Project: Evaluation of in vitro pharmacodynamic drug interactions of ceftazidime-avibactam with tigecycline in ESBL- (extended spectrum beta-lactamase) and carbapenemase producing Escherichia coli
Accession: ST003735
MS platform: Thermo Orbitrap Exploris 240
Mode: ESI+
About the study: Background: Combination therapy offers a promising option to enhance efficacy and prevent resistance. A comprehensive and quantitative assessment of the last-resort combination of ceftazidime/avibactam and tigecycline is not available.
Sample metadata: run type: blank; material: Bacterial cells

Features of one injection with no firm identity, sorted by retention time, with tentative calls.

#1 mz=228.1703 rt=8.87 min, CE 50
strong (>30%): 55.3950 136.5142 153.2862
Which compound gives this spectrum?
The ion is C11H22N3O2+. A better scan would help confirm this. Some main peaks are unassigned, so the spectrum may be mixed. The spectrum may be mixed.

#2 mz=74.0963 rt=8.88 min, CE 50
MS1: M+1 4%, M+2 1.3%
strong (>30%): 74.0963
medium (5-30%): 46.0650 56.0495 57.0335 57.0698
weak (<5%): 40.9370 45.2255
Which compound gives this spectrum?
Mass differences fit NH3 to 57.0698, C2H4 to 46.0650. The ion is C4H12N+.

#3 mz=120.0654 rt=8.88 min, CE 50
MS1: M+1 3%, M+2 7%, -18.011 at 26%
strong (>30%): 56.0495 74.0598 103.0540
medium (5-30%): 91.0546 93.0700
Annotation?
Mass differences fit CH2O2 to 74.0598, CH2O2 + H2O to 56.0495. The ion is C4H10NO3+.

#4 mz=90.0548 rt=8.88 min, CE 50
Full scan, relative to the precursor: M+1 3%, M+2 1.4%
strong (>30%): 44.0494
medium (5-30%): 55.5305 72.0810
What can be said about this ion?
Mass differences fit CH2O2 to 44.0494. [M+H]+ of C3H7NO2; best candidate, uncertain: Alanine, CC(N)C(=O)O. Likely class: Carboxylic acids and derivatives. Confidence 0.51.
Structure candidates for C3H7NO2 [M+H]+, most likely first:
- Alanine, CC(N)C(=O)O (0.51)
- Sarcosine, CNCC(=O)O (0.13)
- not listed (0.36)

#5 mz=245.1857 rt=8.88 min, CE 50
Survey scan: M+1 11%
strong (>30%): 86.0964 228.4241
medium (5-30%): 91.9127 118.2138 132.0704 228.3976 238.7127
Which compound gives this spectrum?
Ion formula probably C12H25N2O3+. Some main peaks are unassigned, so the spectrum may be mixed.

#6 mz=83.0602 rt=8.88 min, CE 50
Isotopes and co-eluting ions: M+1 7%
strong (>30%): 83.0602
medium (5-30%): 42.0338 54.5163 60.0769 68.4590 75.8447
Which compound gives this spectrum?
The ion is C4H7N2+. A better scan would help confirm this.

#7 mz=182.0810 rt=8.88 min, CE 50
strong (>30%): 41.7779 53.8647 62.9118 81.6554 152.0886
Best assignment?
The ion is C9H12NO3+. A better scan would help confirm this. Some main peaks are unassigned, so the spectrum may be mixed. The spectrum may be mixed.

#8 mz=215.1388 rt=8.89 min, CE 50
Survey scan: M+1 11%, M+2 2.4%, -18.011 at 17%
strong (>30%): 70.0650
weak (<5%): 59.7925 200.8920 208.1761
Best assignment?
Ion formula probably C10H19N2O3+. Likely class: Carboxylic acids and derivatives. Confidence 0.88.

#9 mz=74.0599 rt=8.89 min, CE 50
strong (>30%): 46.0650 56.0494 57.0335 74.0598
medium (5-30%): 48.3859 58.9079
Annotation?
Mass differences fit NH3 to 57.0335, H2O to 56.0494, CO to 46.0650. C3H8NO+; most likely C3H7NO as [M+H]+. No structure assigned. Confidence 0.86. The spectrum may be mixed.
Structure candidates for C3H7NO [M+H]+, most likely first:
- Aminoacetone, CC(=O)CN (0.39)
- Propanamide, CCC(N)=O (0.09)
- 2-aminoprop-2-en-1-ol, C=C(N)CO (0.03)
- not listed (0.49)

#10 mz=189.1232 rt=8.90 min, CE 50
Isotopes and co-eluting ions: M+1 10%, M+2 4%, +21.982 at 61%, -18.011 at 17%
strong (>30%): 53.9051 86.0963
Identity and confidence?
C8H17N2O3+; most likely C8H16N2O3 as [M+H]+. No structure assigned. Likely class: Carboxylic acids and derivatives. A better scan would help confirm this. Confidence 0.88.

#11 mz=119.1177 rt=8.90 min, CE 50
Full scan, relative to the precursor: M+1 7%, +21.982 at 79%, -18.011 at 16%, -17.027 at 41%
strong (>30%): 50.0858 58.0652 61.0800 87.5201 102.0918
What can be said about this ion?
Mass differences fit NH3 to 102.0918. C5H15N2O+; most likely C5H14N2O as [M+H]+. No structure assigned. Confidence 0.76.
Structure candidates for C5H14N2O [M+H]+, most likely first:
- 3-[aminomethyl(methyl)amino]propan-1-ol, CN(CN)CCCO (0.09)
- 1-(1-aminoethylamino)propan-2-ol, CC(O)CNC(C)N (0.04)
- CCN(O)C(C)(C)N (0.03)
- not listed (0.84)

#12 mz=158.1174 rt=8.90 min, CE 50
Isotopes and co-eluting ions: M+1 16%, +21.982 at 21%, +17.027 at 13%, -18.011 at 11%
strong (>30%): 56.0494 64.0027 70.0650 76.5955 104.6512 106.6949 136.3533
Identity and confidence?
C8H16NO2+; most likely C8H15NO2 as [M+H]+. No structure assigned. Some main peaks are unassigned, so the spectrum may be mixed.

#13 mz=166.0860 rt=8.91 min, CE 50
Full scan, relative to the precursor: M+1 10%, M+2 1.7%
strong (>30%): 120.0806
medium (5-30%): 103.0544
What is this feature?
Mass differences fit CH2O2 to 120.0806. Best structure, with high confidence: Phenylalanine, NC(Cc1ccccc1)C(=O)O (C9H11NO2, [M+H]+). Likely class: Carboxylic acids and derivatives. Confidence 0.95.
Structure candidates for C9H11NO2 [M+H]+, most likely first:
- Phenylalanine, NC(Cc1ccccc1)C(=O)O (0.95)
- not listed (0.05)

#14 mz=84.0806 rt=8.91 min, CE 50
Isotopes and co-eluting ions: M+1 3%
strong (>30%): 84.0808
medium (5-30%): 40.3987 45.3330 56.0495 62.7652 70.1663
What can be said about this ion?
Mass differences fit C2H4 to 56.0495. The ion is C5H10N+. A better scan would help confirm this.

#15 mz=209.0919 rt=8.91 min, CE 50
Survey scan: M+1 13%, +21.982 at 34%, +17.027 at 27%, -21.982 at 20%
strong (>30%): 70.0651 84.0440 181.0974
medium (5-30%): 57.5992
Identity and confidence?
Mass differences fit CO to 181.0974. The ion is C10H13N2O3+. Likely class: Carboxylic acids and derivatives. Confidence 1.00.
Structure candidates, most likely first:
- 1,7-diazatricyclo[7.3.0.03,7]dodecane-2,6,8-trione, O=C1C2CCC(=O)N2C(=O)C2CCCN12 as [M+H]+ (0.21)
- Cyclo(Pro-Glu), O=C(O)CCC1NC(=O)C2CCCN2C1=O as [M+H-H2O]+ (0.10)
- PyroGlu-Pro, O=C1CCC(C(=O)N2CCCC2C(=O)O)N1 as [M+H-H2O]+ (0.06)
- not listed (0.63)

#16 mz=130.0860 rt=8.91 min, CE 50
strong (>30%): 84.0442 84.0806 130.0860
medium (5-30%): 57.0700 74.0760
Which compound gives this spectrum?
Mass differences fit CH2O2 to 84.0806, C2H6O to 84.0442. C6H12NO2+; most likely C6H11NO2 as [M+H]+. No structure assigned. Confidence 0.77. The spectrum may be mixed.
Structure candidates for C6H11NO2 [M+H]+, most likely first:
- cycloleucine, NC1(C(=O)O)CCCC1 (0.26)
- not listed (0.74)

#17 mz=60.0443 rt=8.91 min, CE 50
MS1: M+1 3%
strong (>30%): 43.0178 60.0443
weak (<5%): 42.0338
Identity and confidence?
Mass differences fit NH3 to 43.0178. The ion is C2H6NO+. Likely class: Carboximidic acids and derivatives. Confidence 1.00.

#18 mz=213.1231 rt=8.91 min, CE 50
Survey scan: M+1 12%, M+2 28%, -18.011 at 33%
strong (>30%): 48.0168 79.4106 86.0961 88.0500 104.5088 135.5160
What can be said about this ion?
The ion is C10H17N2O3+. A better scan would help confirm this. Some main peaks are unassigned, so the spectrum may be mixed.

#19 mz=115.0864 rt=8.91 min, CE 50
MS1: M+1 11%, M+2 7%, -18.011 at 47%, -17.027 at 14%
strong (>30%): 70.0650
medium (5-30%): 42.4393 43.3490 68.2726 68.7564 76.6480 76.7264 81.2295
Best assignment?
Mass differences fit CH3NO to 70.0650. The ion is C5H11N2O+. Likely class: Carboxylic acids and derivatives. A better scan would help confirm this. Confidence 0.98.
Structure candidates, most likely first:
- Ornithine, NCCCC(N)C(=O)O as [M+H-H2O]+ (0.30)
- prolinamide, NC(=O)C1CCCN1 as [M+H]+ (0.06)
- not listed (0.64)

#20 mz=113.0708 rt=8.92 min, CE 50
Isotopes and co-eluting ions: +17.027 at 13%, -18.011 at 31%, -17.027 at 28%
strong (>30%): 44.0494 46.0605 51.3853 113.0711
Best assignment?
The ion is C5H9N2O+. A better scan would help confirm this. Confidence 0.93.

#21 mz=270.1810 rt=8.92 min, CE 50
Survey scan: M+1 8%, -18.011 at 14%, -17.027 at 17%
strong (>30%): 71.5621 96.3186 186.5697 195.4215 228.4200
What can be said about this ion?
The ion is C13H24N3O3+. A better scan would help confirm this. Some main peaks are unassigned, so the spectrum may be mixed.

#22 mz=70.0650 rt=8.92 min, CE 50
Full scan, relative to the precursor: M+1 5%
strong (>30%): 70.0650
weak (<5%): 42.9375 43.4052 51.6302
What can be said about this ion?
The ion is C4H8N+. A better scan would help confirm this.

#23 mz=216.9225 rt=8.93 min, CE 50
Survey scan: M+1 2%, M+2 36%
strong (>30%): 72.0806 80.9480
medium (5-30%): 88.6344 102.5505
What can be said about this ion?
Likely salt cluster ion: C2O2ClF3Na3+. A better scan would help confirm this. Confidence 0.95.

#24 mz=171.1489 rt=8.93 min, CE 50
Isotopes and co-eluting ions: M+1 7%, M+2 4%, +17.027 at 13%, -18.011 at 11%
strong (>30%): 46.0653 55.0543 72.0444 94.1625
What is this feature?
C9H19N2O+; most likely C9H18N2O as [M+H]+. No structure assigned. Likely class: Organic carbonic acids and derivatives. Confidence 0.99.
Structure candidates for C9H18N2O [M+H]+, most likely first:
- 3-Cyclohexyl-1,1-dimethylurea, CN(C)C(=O)NC1CCCCC1 (0.18)
- not listed (0.82)

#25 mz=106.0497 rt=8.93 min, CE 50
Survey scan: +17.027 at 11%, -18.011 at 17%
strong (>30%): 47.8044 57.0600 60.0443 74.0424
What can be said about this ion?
Mass differences fit CH2O2 to 60.0443. C3H8NO3+; most likely C3H7NO3 as [M+H]+. No structure assigned. Some main peaks are unassigned, so the spectrum may be mixed.

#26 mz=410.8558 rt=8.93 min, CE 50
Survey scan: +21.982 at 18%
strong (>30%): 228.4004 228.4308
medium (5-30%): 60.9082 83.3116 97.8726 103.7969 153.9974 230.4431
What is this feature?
Likely salt cluster ion: C4O4Cl2F6Na5+. A better scan would help confirm this. Confidence 0.86.

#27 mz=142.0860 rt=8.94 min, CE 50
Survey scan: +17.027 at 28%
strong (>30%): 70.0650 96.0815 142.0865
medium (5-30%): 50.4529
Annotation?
Mass differences fit CH2O2 to 96.0815. The ion is C7H12NO2+. Confidence 1.00.
Structure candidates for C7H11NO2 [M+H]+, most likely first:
- CC1OC(=O)C2CCCN12 (0.14)
- not listed (0.86)

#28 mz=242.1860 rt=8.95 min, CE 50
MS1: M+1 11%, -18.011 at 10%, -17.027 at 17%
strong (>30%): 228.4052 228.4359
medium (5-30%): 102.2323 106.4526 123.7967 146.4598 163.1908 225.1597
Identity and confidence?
Mass differences fit NH3 to 225.1597. The ion is C12H24N3O2+. A better scan would help confirm this. Some main peaks are unassigned, so the spectrum may be mixed.

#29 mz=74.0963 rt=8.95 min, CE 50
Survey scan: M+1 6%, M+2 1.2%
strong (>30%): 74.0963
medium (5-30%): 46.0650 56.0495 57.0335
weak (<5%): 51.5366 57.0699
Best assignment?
Mass differences fit NH3 to 57.0699, C2H4 to 46.0650. The ion is C4H12N+.

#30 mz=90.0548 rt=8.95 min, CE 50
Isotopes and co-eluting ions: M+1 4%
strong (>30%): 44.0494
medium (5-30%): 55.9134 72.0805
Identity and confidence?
Mass differences fit CH2O2 to 44.0494. [M+H]+ of C3H7NO2; best candidate, uncertain: Alanine, CC(N)C(=O)O. Likely class: Carboxylic acids and derivatives. Confidence 0.51.
Structure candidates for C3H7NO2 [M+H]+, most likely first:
- Alanine, CC(N)C(=O)O (0.51)
- Sarcosine, CNCC(=O)O (0.13)
- not listed (0.36)

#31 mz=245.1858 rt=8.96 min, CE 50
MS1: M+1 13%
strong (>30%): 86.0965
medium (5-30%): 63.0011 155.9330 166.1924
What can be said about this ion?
Ion formula probably C12H25N2O3+. Likely class: Carboxylic acids and derivatives. Confidence 0.68.
Structure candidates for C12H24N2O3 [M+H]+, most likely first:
- Leucylleucine, CC(C)CC(N)C(=O)NC(CC(C)C)C(=O)O (0.26)
- not listed (0.74)

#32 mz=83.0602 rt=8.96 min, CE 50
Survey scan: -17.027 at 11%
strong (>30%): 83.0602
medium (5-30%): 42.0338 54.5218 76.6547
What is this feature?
The ion is C4H7N2+. A better scan would help confirm this. Confidence 0.96.

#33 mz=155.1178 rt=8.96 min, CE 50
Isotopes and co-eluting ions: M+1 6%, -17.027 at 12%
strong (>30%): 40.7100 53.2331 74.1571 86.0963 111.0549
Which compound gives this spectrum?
C8H15N2O+; most likely C8H14N2O as [M+H]+. No structure assigned. A better scan would help confirm this. Confidence 0.73.

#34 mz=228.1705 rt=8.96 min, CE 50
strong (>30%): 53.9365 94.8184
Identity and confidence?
The ion is C11H22N3O2+. A better scan would help confirm this. The spectrum may be mixed.
